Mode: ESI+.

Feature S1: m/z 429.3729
81.070 5 C6H9+
137.096 16 C9H13O+
165.091 100 C10H13O2+
166.094 19
205.122 6 C13H17O2+
389.220 5
Identity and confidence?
Likely formula C29H48O2 ([M+H]+, ion C29H49O2+). Likely class: Prenol lipids. RT 6.1 min.
Structure candidates for C29H48O2 [M+H]+, most likely first: Cc1c(C)c2c(c(C)c1O)CCC(C)(C=CCC(C)CCCC(C)CCCC(C)C)O2 (0.19) | Cc1c(C)c2c(c(C)c1O)CCC(C)(CCCC(C)CCCC(C)CCC1CC1C)O2 (0.05) | C=C(C)C(CCC(C)CCCC(C)C)CCC1(C)CCc2c(C)c(O)c(C)c(C)c2O1 (0.04) | CCCCCCCCCCCCCC=CCC1(C)CCc2c(C)c(O)c(C)c(C)c2O1 (0.03) | something else (0.69)

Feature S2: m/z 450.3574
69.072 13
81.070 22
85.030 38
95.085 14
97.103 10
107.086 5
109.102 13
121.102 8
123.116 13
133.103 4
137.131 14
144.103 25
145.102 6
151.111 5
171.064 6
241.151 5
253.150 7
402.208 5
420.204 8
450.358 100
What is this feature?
Composition C27H48NO4+; not identified further. A better scan would help confirm this. RT 6.6 min.

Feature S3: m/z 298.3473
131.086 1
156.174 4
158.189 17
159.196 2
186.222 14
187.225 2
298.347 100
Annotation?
Composition C20H44N+; not identified further. A better scan would help confirm this. RT 6.7 min.

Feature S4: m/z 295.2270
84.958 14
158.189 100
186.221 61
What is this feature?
Tentative composition C18H31O3+. A better scan would help confirm this. Some main peaks are unassigned, so the spectrum may be mixed. RT 6.7 min.

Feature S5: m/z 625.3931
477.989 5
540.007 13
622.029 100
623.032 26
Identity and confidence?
Tentative composition C34H57O10+. The call may need more than this one scan. Some main peaks are unassigned, so the spectrum may be mixed. RT 6.7 min.

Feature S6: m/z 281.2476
69.070 18 C5H9+
79.055 15 C6H7+
81.070 58 C6H9+
83.086 42 C6H11+ (C12H22O2 lost)
91.055 29 C7H7+ (C11H26O2 lost)
93.070 35 C7H9+ (C11H24O2 lost)
95.086 100 C7H11+ (C11H22O2 lost)
97.063 14
97.102 38 C7H13+ (C11H20O2 lost)
105.070 51 C8H9+ (C10H24O2 lost)
107.086 46 C8H11+ (C10H22O2 lost)
109.101 49 C8H13+ (C10H20O2 lost)
119.085 66 C9H11+ (C9H22O2 lost)
121.102 34 C9H13+ (C9H20O2 lost)
123.116 16
133.101 72 C10H13+ (C8H20O2 lost)
134.103 16
135.117 23 C10H15+ (C8H18O2 lost)
137.096 12 C9H13O+ (C9H20O lost)
147.117 48 C11H15+ (C7H18O2 lost)
149.132 19
151.112 19 C10H15O+ (C8H18O lost)
161.134 17
163.149 24 C12H19+ (C6H14O2 lost)
165.128 19 C11H17O+ (C7H16O lost)
175.148 19
179.142 11
245.226 17 C18H29+ (2 H2O lost)
Annotation?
A weak lead: FA 18:1;O, C18H34O3, [M+H-H2O]+. RT 6.8 min.

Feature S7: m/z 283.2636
67.055 10 C5H7+
69.070 36 C5H9+
71.087 13
79.055 37
81.070 38 C6H9+
83.085 51 C6H11+
85.102 13 C6H13+ (C12H22O2 lost)
91.056 15
93.070 62 C7H9+ (C11H26O2 lost)
95.085 79 C7H11+ (C11H24O2 lost)
97.065 68 C6H9O+ (C12H26O lost)
97.102 62 C7H13+ (C11H22O2 lost)
107.086 51 C8H11+ (C10H24O2 lost)
108.086 10
109.101 41 C8H13+ (C10H22O2 lost)
111.080 26 C7H11O+ (C11H24O lost)
111.117 15 C8H15+ (C10H20O2 lost)
121.102 58 C9H13+ (C9H22O2 lost)
123.116 12 C9H15+ (C9H20O2 lost)
125.095 16 C8H13O+ (C10H22O lost)
135.117 100 C10H15+ (C8H20O2 lost)
139.112 25 C9H15O+ (C9H20O lost)
149.133 55 C11H17+ (C7H18O2 lost)
163.148 22
167.146 19
177.162 22
191.179 15
247.242 18 C18H31+ (2 H2O lost)
Identity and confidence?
Likely formula C18H34O2 ([M+H]+, ion C18H35O2+). RT 7.1 min.

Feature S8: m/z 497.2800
441.217 26 C24H35NaO4P+ (C4H8 lost)
442.217 9
497.280 100 C28H43NaO4P+ (precursor)
Identity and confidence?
Tentatively bis(2,4-ditert-butylphenyl) hydrogen phosphate, CC(C)(C)c1ccc(OP(=O)(O)Oc2ccc(C(C)(C)C)cc2C(C)(C)C)c(C(C)(C)C)c1 (C28H43O4P, [M+Na]+). Likely class: Organic phosphoric acids and derivatives. Another ion of the same compound would help confirm this. RT 8.3 min.

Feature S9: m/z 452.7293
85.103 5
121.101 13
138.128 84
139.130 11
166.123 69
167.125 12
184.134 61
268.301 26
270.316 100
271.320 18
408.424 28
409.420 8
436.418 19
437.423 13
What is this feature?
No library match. No formula scored well. Small ions: 166.123 C10H16NO+, 138.128 C9H16N+, 121.101 C9H13+. RT 9.2 min.

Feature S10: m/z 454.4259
71.086 6 C5H11+
85.099 4
93.070 8 C7H9+
95.086 4 C7H11+
121.102 16 C9H13+
138.128 79 C9H16N+
139.130 9
166.123 78 C10H16NO+
167.126 7
184.133 51 C10H18NO2+
185.134 6
268.299 28 C18H38N+ (C10H18O3 lost)
269.302 7
270.316 100 C18H40N+ (C10H16O3 lost)
271.319 24
408.421 31 C27H54NO+ (CH2O2 lost)
409.421 8
436.415 25 C28H54NO2+ (H2O lost)
437.417 11
What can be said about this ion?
Tentatively 10-(octadecylamino)-10-oxodecanoic acid, CCCCCCCCCCCCCCCCCCNC(=O)CCCCCCCCC(=O)O or a related isomer (C28H55NO3, [M+H]+). Likely class: Fatty Acyls. RT 9.2 min.
Structure candidates for C28H55NO3 [M+H]+, most likely first: 10-(octadecylamino)-10-oxodecanoic acid, CCCCCCCCCCCCCCCCCCNC(=O)CCCCCCCCC(=O)O (0.69) | something else (0.31)

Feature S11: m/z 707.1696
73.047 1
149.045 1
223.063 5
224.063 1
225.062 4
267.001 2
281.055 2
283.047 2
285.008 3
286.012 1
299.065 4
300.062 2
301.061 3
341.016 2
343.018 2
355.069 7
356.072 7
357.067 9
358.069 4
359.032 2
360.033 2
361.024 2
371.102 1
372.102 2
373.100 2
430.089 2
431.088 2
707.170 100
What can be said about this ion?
Reads as siloxane background ion. A better scan would help confirm this. RT 9.5 min.

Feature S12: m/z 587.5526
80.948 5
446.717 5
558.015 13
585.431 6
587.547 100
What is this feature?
Reads as inorganic or metal-containing ion. A better scan would help confirm this. RT 9.7 min.

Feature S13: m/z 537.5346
253.047 14
256.263 5 C16H34NO+
281.296 21 C18H37N2+
282.279 100 C18H36NO+
283.284 18
285.013 6
299.304 15
309.105 7
318.789 6
355.076 10
356.069 5
363.793 9
365.167 7
381.808 6
408.788 7
453.771 6
499.272 8
Best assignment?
Tentatively N-[2-(hexadecanoylamino)ethyl]hexadecanamide, CCCCCCCCCCCCCCCC(=O)NCCNC(=O)CCCCCCCCCCCCCCC or a related isomer (C34H68N2O2, [M+H]+). RT 9.8 min.
Structure candidates for C34H68N2O2 [M+H]+, most likely first: N-[2-(hexadecanoylamino)ethyl]hexadecanamide, CCCCCCCCCCCCCCCC(=O)NCCNC(=O)CCCCCCCCCCCCCCC (0.68) | something else (0.32)

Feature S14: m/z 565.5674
281.295 18 C18H37N2+
282.280 100 C18H36NO+
283.283 20
299.306 23 C18H39N2O+
300.309 5
309.327 17 C20H41N2+
310.311 98 C20H40NO+
311.314 19
327.337 21 C20H43N2O+
328.340 5
565.566 8 C36H73N2O2+ (precursor)
What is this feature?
[M+H]+ of C36H72N2O2; probably N-[2-(hexadecanoylamino)ethyl]octadecanamide, CCCCCCCCCCCCCCCCCC(=O)NCCNC(=O)CCCCCCCCCCCCCCC or a near isomer. Likely class: Fatty Acyls. RT 9.8 min.
Structure candidates for C36H72N2O2 [M+H]+, most likely first: N-[2-(hexadecanoylamino)ethyl]octadecanamide, CCCCCCCCCCCCCCCCCC(=O)NCCNC(=O)CCCCCCCCCCCCCCC (0.73) | something else (0.27)

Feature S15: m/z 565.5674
281.296 19 C18H37N2+
282.280 98 C18H36NO+
283.282 24
299.305 26 C18H39N2O+
300.305 5
309.327 17 C20H41N2+
310.312 100 C20H40NO+
311.313 25
327.340 32
563.320 4
565.565 8 C36H73N2O2+ (precursor)
Identity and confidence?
[M+H]+ of C36H72N2O2; probably N-[2-(hexadecanoylamino)ethyl]octadecanamide, CCCCCCCCCCCCCCCCCC(=O)NCCNC(=O)CCCCCCCCCCCCCCC or a near isomer. Likely class: Fatty Acyls. RT 10.3 min.
Structure candidates for C36H72N2O2 [M+H]+, most likely first: N-[2-(hexadecanoylamino)ethyl]octadecanamide, CCCCCCCCCCCCCCCCCC(=O)NCCNC(=O)CCCCCCCCCCCCCCC (0.73) | something else (0.27)

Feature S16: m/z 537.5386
115.077 5 C6H11O2+
123.118 4
137.057 4
223.064 7
281.298 11
282.280 100 C18H36NO+
283.280 23
285.009 6
299.063 9
299.306 14 C18H39N2O+
300.064 4
318.795 9
319.796 4
336.800 10
355.069 4
363.789 7
371.167 9
372.165 5
379.790 4
381.814 7
397.793 6
408.788 10
426.795 11
444.809 6
453.789 14
489.807 7
Identity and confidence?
Tentatively N-[2-(hexadecanoylamino)ethyl]hexadecanamide, CCCCCCCCCCCCCCCC(=O)NCCNC(=O)CCCCCCCCCCCCCCC or a related isomer (C34H68N2O2, [M+H]+). A better scan would help confirm this. RT 10.4 min.
Structure candidates for C34H68N2O2 [M+H]+, most likely first: N-[2-(hexadecanoylamino)ethyl]hexadecanamide, CCCCCCCCCCCCCCCC(=O)NCCNC(=O)CCCCCCCCCCCCCCC (0.63) | something else (0.37)

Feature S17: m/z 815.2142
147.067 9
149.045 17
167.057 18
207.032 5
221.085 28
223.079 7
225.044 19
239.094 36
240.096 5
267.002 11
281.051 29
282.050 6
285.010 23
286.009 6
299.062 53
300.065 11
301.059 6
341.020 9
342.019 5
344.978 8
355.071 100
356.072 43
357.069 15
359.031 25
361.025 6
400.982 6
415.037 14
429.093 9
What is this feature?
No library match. No formula scored well. Small ions: 167.057 C6H7N4O2+, 147.067 C7H7N4+. RT 10.4 min.

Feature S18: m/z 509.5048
226.219 13
253.264 15 C16H33N2+
254.248 100 C16H32NO+
255.252 18
271.274 20 C16H35N2O+
281.295 17 C18H37N2+
282.279 98 C18H36NO+
283.282 21
299.305 17 C18H39N2O+
300.313 4
310.311 17 C20H40NO+ (C12H25NO lost)
Best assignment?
Tentatively N-[2-(tetradecanoylamino)ethyl]hexadecanamide, CCCCCCCCCCCCCCCC(=O)NCCNC(=O)CCCCCCCCCCCCC or a related isomer (C32H64N2O2, [M+H]+). Likely class: Fatty Acyls. RT 10.6 min.
Structure candidates for C32H64N2O2 [M+H]+, most likely first: N-[2-(tetradecanoylamino)ethyl]hexadecanamide, CCCCCCCCCCCCCCCC(=O)NCCNC(=O)CCCCCCCCCCCCC (0.50) | something else (0.50)

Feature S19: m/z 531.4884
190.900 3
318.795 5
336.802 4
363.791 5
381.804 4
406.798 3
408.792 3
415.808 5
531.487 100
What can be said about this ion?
Composition C32H64N2NaO2+; not identified further. Another ion of the same compound would help confirm this. RT 10.6 min.

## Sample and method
Source: Acinonyx jubatus
MS platform: maXis
Run details: method: C18 UHPLC, maXis Q-TOF, positive mode; material: feces; extract: 50% methanol; treatment: beef-only diet
Data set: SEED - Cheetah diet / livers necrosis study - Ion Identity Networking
